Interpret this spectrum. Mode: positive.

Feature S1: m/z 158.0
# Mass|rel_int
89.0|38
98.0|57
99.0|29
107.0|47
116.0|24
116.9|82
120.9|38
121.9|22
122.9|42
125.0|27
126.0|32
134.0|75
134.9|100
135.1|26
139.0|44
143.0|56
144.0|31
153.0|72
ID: Reads as inorganic or metal-containing ion. Elutes at 2.0 min.

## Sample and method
Source: Homo sapiens
MS platform: maXis
Run details: clinical group: cystic fibrosis; method: Bruker maXis qTOF, positive mode, LC-MS/MS; material: sputum; extract: ethyl acetate then methanol
Project: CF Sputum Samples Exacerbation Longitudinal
